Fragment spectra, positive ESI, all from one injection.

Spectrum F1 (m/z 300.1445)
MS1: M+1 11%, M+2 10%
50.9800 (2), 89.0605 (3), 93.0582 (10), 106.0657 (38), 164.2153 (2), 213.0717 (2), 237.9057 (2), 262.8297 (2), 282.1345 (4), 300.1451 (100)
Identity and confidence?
Candidate ion formulas, none certain: C14H22NO6+ (score 0.87, explains 56%). If right, neutral C14H21NO6, [M+H]+. If C14H22NO6+: main product ions: 282.1345 C14H20NO5+, 106.0657 C7H8N+, 89.0605 C4H9O2+. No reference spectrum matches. RT = 856 s Collision energy 40.

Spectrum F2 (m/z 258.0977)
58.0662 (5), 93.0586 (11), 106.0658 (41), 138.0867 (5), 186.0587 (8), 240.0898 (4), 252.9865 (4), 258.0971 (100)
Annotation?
Losses from the precursor: H2O to 240.0898. Low-mass fragments fit 106.0658 C7H8N+. Candidate ion formulas, none certain: C11H16NO6+ (score 0.16, explains 31%). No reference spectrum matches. RT = 850 s Collision energy 40.

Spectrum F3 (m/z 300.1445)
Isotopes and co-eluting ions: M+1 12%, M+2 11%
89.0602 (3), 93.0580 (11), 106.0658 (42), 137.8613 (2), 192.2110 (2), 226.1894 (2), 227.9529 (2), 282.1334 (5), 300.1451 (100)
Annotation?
Candidate ion formulas, none certain: C14H22NO6+ (score 0.87, explains 60%). If right, neutral C14H21NO6, [M+H]+. If C14H22NO6+: peaks explained: 106.0658 C7H8N+, 89.0602 C4H9O2+. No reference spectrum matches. RT = 852 s Collision energy 40.

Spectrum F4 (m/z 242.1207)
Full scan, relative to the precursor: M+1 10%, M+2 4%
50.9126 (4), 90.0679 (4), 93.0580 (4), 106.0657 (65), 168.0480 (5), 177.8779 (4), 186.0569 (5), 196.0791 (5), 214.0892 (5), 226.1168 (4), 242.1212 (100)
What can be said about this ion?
Best ion formula, uncertain: C12H20NO2S+. This scan alone may not settle the call. (p = 0.84). RT = 857 s Collision energy 40.
Fragment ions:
m/z 242.1212 precursor
m/z 168.0480 C8H10NOS+
m/z 106.0657 C7H8N+

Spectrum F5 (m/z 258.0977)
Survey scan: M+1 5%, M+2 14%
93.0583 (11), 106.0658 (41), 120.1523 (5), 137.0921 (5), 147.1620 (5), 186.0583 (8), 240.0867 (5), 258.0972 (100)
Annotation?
Low-mass fragments fit 106.0658 C7H8N+. Candidate ion formulas, none certain: C11H16NO6+ (score 0.68, explains 46%). If right, neutral C11H15NO6, [M+H]+. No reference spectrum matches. RT = 868 s Collision energy 40.

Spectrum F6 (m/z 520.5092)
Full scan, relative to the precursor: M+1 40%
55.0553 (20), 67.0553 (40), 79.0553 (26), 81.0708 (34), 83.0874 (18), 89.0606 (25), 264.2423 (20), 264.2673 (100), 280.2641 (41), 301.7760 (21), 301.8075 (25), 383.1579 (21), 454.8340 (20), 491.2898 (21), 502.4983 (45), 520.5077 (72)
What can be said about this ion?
Low-mass fragments fit 89.0606 C4H9O2+, 81.0708 C6H9+. No formula scored well. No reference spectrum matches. RT = 848 s Collision energy 40.

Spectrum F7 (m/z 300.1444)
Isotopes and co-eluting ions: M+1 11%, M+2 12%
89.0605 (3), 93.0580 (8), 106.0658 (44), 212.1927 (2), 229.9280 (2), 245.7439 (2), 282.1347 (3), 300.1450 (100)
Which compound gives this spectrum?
Candidate ion formulas, none certain: C14H22NO6+ (score 0.90, explains 70%). If right, neutral C14H21NO6, [M+H]+. If C14H22NO6+: main product ions: 282.1347 C14H20NO5+, 106.0658 C7H8N+, 89.0605 C4H9O2+. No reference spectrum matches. RT = 848 s Collision energy 40.

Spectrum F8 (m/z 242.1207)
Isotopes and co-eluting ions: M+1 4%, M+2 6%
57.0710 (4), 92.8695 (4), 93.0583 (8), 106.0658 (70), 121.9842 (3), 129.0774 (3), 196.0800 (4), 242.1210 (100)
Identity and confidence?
C12H20NO2S+; most likely C12H19NO2S as [M+H]+. No structure assigned. This scan alone may not settle the call. (p = 0.73). RT = 853 s Collision energy 40.
Fragment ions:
m/z 242.1210 precursor
m/z 196.0800 C10H14NOS+
m/z 106.0658 C7H8N+
m/z 93.0583 C6H7N+•
m/z 57.0710 C4H9+

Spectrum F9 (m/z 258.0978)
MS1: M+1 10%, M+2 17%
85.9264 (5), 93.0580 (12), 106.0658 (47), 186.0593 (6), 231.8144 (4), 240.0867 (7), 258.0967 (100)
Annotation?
Low-mass fragments fit 106.0658 C7H8N+. Candidate ion formulas, none certain: C11H16NO6+ (score 0.65, explains 53%). If right, neutral C11H15NO6, [M+H]+. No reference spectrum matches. RT = 855 s Collision energy 40.

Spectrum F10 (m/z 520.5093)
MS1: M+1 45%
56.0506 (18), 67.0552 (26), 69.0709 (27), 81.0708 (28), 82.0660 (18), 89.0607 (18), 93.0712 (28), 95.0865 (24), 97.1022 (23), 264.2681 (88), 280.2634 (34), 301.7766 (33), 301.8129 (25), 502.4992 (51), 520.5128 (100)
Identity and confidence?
Best ion formula, uncertain: C34H66NO2+. RT = 852 s Collision energy 40.

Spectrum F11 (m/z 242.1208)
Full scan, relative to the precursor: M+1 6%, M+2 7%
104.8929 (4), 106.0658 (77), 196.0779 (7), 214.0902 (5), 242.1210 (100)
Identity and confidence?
Best ion formula, uncertain: C12H20NO2S+. This scan alone may not settle the call. (p = 0.81). RT = 865 s Collision energy 40.
Fragment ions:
m/z 242.1210 precursor
m/z 214.0902 C10H16NO2S+
m/z 106.0658 C7H8N+

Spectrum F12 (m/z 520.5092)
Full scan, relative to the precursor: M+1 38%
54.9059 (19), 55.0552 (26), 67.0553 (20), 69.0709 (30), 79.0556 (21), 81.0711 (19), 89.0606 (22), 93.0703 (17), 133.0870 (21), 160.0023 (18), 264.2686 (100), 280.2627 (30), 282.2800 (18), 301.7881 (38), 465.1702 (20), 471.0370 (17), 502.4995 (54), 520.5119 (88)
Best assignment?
Composition C34H66NO2+; not identified further. This scan alone may not settle the call. RT = 861 s Collision energy 40.

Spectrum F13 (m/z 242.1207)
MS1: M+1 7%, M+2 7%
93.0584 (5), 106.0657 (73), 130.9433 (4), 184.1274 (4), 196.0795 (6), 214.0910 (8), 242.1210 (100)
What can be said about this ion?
Best ion formula, uncertain: C12H20NO2S+. This scan alone may not settle the call. (p = 0.84). RT = 861 s Collision energy 40.
Fragment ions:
m/z 242.1210 precursor
m/z 214.0910 C10H16NO2S+
m/z 196.0795 C10H14NOS+
m/z 106.0657 C7H8N+

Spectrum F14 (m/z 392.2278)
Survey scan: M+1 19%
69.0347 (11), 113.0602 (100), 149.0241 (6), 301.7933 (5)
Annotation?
[M+NH4]+ of C18H30O8; best candidate, uncertain: C=C(C)C(=O)OCCOCCOCCOCCOCCOC(=O)C(=C)C. (p = 0.67). RT = 862 s Collision energy 40.
Fragment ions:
m/z 149.0241 C8H5O3+
m/z 113.0602 C6H9O2+
m/z 69.0347 C4H5O+
Chance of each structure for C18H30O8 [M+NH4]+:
C=C(C)C(=O)OCCOCCOCCOCCOCCOC(=O)C(=C)C, p=67%
not listed, p=33%

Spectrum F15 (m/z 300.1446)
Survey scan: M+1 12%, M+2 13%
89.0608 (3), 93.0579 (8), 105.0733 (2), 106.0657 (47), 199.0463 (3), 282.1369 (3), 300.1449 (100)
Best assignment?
Candidate ion formulas, none certain: C14H22NO6+ (score 0.74, explains 55%). If right, neutral C14H21NO6, [M+H]+. If C14H22NO6+: assigned ions: 106.0657 C7H8N+, 89.0608 C4H9O2+. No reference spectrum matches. RT = 868 s Collision energy 40.

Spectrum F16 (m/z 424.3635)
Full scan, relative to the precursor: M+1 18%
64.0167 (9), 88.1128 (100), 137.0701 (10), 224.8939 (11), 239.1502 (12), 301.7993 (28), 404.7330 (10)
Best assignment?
Best ion formula, uncertain: C22H50NO6+. This scan alone may not settle the call. (p = 0.85). RT = 866 s Collision energy 40.
Fragment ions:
m/z 239.1502 C10H23O6+

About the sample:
Instrument: Thermo Q Exactive HF hybrid Orbitrap
Run type: blank
Dataset: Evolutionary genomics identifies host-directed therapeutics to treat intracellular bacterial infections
